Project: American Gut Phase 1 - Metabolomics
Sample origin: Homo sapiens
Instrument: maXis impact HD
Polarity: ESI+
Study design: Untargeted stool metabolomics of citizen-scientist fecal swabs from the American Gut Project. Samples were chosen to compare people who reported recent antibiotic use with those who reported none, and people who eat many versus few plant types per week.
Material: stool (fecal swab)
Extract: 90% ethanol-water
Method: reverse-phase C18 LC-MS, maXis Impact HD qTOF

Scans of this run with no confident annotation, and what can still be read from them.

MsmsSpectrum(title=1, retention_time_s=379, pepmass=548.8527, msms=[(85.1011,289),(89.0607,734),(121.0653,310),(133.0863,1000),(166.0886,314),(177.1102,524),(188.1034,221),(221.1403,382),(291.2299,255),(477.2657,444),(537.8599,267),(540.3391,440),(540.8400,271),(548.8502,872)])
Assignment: Small ions: 133.0863 C6H13O3+, 121.0653 C8H9O+, 85.1011 C6H13+. Often a marker: 133.0863 (polyethylene glycol unit); isomers are possible.

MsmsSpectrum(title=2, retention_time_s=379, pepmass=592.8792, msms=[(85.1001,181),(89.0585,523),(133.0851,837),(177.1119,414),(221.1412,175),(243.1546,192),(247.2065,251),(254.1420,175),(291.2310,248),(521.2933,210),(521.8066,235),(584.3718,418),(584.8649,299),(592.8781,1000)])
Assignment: Small ions: 85.1001 C6H13+.

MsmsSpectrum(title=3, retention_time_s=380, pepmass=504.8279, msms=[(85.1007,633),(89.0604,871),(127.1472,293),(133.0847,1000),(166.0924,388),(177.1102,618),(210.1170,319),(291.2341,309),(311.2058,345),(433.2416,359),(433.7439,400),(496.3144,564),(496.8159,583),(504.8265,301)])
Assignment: Small ions: 127.1472 C9H19+, 89.0604 C4H9O2+, 85.1007 C6H13+. Often a marker: 89.0604 (polyethylene glycol unit); isomers are possible.

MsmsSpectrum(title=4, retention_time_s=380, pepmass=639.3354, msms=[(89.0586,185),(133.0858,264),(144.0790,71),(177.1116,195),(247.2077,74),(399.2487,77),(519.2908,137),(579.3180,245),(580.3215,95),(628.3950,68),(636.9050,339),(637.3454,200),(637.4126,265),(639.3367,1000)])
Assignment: Tentative composition C31H52NaO12+. A better scan would help confirm this. Estimated probability 0.70.
Annotated peaks: m/z 89.0586 C4H9O2+ | m/z 133.0858 C6H13O3+ | m/z 177.1116 C8H17O4+ | m/z 399.2487 C23H36NaO4+ | m/z 519.2908 C27H44NaO8+ | m/z 579.3180 C31H47O10+ (loss of H5NaO2) | m/z 639.3367 C31H52NaO12+ (precursor)

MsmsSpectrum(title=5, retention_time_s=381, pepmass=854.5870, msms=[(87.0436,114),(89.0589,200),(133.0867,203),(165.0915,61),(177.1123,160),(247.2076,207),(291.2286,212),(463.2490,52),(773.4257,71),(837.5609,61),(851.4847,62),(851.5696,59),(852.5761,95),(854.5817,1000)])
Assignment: Tentative composition C43H84NO15+. A better scan would help confirm this.

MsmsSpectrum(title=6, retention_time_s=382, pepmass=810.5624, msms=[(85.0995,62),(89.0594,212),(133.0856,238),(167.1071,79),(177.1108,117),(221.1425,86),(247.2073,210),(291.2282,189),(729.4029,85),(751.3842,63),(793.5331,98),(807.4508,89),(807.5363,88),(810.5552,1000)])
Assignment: Tentative composition C41H80NO14+. A better scan would help confirm this.

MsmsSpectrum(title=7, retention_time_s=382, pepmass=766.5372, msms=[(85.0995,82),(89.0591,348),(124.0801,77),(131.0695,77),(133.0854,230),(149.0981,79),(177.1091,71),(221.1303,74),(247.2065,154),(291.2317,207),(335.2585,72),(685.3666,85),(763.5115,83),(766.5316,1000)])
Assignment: Small ions: 89.0591 C4H9O2+. Often a marker: 89.0591 (polyethylene glycol unit); isomers are possible.

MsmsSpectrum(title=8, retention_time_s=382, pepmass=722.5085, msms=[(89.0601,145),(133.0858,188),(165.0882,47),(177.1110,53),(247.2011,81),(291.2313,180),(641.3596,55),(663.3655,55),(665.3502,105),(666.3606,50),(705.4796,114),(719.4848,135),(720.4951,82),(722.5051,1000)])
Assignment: Tentative composition C37H72NO12+.
